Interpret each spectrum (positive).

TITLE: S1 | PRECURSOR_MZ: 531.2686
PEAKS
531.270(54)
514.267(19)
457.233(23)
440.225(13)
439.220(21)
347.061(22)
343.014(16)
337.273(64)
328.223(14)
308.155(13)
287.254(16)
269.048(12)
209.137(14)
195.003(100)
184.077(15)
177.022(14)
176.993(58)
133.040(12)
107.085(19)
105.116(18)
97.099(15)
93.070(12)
Ion formula probably C24H45NaO9P+. (p = 0.78). RT 6.8 min.
Annotated peaks: 93.070 C7H9+ | 107.085 C8H11+ | 176.993 C3H7NaO5P+ | 195.003 C3H9NaO6P+ | 439.220 C21H37NaO6P+ loss of C3H8O3 | 531.270 C24H45NaO9P+ (precursor)

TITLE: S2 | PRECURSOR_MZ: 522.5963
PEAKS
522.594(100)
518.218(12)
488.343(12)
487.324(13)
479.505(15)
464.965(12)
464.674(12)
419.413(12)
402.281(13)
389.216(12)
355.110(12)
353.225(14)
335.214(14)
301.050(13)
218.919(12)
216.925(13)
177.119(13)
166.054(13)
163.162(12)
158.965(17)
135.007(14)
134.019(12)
Ion formula probably C36H76N+. This spectrum alone may not be enough to confirm it. Some main peaks are unassigned, so the spectrum may be mixed. RT 11.5 min.

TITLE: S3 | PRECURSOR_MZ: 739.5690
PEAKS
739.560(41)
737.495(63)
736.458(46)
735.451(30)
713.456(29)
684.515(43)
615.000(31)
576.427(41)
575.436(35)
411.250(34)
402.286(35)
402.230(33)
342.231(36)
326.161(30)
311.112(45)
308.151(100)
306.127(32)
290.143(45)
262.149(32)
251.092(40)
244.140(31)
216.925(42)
Not annotated. RT 11.5 min.

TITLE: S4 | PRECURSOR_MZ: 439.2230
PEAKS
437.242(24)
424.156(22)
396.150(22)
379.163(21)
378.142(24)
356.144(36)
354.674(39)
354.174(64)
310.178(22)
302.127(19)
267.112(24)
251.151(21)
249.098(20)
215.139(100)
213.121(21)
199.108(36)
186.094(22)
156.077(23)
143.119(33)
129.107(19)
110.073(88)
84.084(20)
Low-mass fragments fit 156.077 C6H10N3O2+. RT 3.0 min.

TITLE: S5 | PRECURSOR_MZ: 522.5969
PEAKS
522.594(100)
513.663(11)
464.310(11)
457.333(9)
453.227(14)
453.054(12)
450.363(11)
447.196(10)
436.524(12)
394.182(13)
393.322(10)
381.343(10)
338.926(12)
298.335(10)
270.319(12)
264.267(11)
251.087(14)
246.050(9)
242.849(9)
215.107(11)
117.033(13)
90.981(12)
Ion formula probably C36H76N+. Some main peaks are unassigned, so the spectrum may be mixed. RT 11.0 min.

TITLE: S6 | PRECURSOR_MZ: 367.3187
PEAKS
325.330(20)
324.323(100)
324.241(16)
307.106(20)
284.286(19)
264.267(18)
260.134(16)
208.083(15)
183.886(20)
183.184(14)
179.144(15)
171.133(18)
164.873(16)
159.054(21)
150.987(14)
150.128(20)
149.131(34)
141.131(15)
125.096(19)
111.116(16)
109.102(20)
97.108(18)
Low-mass fragments fit 150.128 C10H16N+, 111.116 C8H15+, 109.102 C8H13+. RT 9.8 min.

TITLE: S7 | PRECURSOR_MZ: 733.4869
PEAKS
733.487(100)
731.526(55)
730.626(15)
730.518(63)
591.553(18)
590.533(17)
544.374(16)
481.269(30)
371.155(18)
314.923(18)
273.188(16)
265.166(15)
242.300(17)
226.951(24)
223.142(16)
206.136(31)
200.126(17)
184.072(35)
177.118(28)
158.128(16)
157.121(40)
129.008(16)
Low-mass fragments fit 158.128 C7H16N3O+. RT 11.1 min.

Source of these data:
Organism or sample type: Mus musculus
Acquired on: maXis
Study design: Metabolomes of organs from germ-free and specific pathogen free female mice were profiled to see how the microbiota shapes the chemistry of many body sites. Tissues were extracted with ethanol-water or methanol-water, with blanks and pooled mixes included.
Sample: extract: methanol-water (1:1); genotype: germ free; sex: female; method: extraction methanol-water (1:1); C18 positive ESI; health: healthy
Project: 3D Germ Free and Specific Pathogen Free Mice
Keywords: mouse
